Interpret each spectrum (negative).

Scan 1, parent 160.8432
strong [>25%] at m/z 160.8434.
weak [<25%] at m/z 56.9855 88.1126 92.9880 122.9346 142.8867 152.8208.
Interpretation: Reads as inorganic or metal-containing ion. Observed at 27.5 min. Energy setting: 53.

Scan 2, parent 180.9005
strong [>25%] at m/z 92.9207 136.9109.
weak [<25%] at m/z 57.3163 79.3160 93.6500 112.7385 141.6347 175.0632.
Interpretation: Reads as inorganic or metal-containing ion. This scan alone may not settle the call. Observed at 27.5 min. Energy setting: 53.

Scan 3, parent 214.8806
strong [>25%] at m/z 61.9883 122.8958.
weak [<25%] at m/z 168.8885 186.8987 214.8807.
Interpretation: Reads as inorganic or metal-containing ion. Observed at 27.5 min. Energy setting: 53.

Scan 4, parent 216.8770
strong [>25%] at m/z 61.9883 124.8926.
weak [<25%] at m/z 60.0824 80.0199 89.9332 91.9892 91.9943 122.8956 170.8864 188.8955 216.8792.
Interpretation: Reads as inorganic or metal-containing ion. Observed at 27.5 min. Energy setting: 53.

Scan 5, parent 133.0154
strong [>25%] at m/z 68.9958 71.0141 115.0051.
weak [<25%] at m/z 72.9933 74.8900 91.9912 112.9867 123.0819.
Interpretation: Ion formula probably C5HN4O-. This scan alone may not settle the call. Much of the strong signal is not assigned to this ion. The spectrum may be mixed. Observed at 27.5 min. Energy setting: 53.

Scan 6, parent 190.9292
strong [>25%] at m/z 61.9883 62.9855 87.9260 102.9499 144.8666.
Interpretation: Reads as inorganic or metal-containing ion. Observed at 27.6 min. Energy setting: 53.

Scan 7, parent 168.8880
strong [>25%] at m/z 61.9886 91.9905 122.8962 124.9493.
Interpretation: Reads as inorganic or metal-containing ion. This scan alone may not settle the call. Observed at 27.6 min. Energy setting: 53.

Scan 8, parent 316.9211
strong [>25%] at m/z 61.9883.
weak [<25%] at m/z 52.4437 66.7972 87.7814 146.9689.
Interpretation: Reads as salt cluster ion (N4O12Na3-). This scan alone may not settle the call. Observed at 27.6 min. Energy setting: 53.

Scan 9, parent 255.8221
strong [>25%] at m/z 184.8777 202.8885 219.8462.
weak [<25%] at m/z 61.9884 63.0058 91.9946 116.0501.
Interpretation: Reads as inorganic or metal-containing ion. Observed at 27.7 min. Energy setting: 53.

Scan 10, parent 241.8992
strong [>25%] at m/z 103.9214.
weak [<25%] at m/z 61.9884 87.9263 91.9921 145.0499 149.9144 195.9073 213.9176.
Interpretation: Reads as inorganic or metal-containing ion. Observed at 27.7 min. Energy setting: 53.

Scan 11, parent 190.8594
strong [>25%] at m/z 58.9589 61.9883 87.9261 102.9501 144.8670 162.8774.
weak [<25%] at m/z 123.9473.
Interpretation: Reads as inorganic or metal-containing ion. The spectrum may be mixed. Observed at 27.7 min. Energy setting: 53.

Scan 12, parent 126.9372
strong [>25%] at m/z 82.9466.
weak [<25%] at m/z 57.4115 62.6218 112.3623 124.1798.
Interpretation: Reads as inorganic or metal-containing ion. This scan alone may not settle the call. Observed at 27.8 min. Energy setting: 53.

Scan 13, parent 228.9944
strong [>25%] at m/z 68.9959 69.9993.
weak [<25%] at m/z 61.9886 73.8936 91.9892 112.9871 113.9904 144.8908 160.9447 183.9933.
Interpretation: The ion is C4H3F6O4-. This scan alone may not settle the call. Observed at 27.8 min. Energy setting: 53.
Annotated peaks: 68.9959 CF3-

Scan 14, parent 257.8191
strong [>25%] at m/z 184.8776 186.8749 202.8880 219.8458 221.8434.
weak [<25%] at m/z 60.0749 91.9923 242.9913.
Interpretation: Reads as inorganic or metal-containing ion. Observed at 27.8 min. Energy setting: 53.

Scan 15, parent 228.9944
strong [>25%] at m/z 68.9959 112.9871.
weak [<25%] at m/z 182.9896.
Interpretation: The ion is C4H3F6O4-. Class: Organooxygen compounds. Observed at 27.8 min. Energy setting: 53.
Annotated peaks: 68.9959 CF3-; 182.9896 C3HF6O2- (loss of CH2O2)

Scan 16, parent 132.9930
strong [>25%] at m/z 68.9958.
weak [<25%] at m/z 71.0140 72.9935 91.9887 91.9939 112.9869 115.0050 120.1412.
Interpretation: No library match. No formula scored well. By mass alone: 71.0140 C3H3O2-. The spectrum may be mixed. Observed at 27.8 min. Energy setting: 53.

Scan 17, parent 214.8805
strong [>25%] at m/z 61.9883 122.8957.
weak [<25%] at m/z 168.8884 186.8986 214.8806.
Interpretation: Reads as inorganic or metal-containing ion. Observed at 27.9 min. Energy setting: 53.

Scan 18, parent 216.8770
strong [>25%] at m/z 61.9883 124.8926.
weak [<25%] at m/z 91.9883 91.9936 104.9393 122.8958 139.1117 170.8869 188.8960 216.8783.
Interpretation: Reads as inorganic or metal-containing ion. Observed at 27.9 min. Energy setting: 53.

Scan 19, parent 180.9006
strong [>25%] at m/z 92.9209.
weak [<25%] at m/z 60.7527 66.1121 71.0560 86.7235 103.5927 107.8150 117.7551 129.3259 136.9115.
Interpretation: Reads as inorganic or metal-containing ion. This scan alone may not settle the call. Observed at 27.9 min. Energy setting: 53.

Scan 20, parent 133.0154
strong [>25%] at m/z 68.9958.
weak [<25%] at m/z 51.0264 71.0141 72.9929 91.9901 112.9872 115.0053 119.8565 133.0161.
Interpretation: Ion formula probably C5HN4O-. This scan alone may not settle the call. Much of the strong signal is not assigned to this ion. The spectrum may be mixed. Observed at 27.9 min. Energy setting: 53.

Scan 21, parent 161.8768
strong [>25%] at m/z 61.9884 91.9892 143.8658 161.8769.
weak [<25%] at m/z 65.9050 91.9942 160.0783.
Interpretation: Reads as inorganic or metal-containing ion. This scan alone may not settle the call. Observed at 27.9 min. Energy setting: 53.

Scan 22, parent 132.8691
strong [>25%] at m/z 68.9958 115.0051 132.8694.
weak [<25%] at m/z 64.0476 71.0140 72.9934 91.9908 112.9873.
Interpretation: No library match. No formula scored well. The spectrum may be mixed. Observed at 28.0 min. Energy setting: 53.

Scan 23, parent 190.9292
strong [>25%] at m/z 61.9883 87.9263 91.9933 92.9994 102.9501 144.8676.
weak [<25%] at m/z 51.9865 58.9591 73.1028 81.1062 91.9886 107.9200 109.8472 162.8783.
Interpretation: Reads as inorganic or metal-containing ion. Observed at 28.0 min. Energy setting: 53.

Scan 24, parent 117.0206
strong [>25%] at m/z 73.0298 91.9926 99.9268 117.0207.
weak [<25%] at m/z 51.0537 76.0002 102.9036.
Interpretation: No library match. No formula scored well. Losses from the precursor: CO2 to 73.0298. By mass alone: 73.0298 C3H5O2-. Observed at 28.0 min. Energy setting: 53.

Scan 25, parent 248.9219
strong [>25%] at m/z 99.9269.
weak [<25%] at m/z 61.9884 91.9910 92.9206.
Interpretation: Reads as inorganic or metal-containing ion. This scan alone may not settle the call. Observed at 28.1 min. Energy setting: 53.

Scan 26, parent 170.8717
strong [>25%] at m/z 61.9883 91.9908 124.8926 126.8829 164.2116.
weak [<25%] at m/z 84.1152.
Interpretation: Reads as inorganic or metal-containing ion. Observed at 28.1 min. Energy setting: 53.

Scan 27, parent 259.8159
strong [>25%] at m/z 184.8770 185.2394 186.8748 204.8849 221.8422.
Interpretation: Reads as inorganic or metal-containing ion. Observed at 28.1 min. Energy setting: 53.

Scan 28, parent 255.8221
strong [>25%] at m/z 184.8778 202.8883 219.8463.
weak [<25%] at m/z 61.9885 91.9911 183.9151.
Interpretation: Reads as inorganic or metal-containing ion. Observed at 28.1 min. Energy setting: 53.

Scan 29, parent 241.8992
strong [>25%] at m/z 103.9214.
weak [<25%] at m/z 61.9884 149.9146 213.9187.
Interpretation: Reads as inorganic or metal-containing ion. Observed at 28.2 min. Energy setting: 53.

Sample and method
Mass spectrometer: Thermo Q Exactive Orbitrap
Preparation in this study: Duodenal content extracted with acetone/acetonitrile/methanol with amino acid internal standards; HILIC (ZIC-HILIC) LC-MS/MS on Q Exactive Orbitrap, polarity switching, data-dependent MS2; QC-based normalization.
Run type: pooled QC
Sample metadata: sample source: Quality Control; material: Duodenum; chromatography: HILIC; Merck SeQuant ZIC-HILIC (150 x 2.1 mm, 5 µm); treatment group: Quality Control
Data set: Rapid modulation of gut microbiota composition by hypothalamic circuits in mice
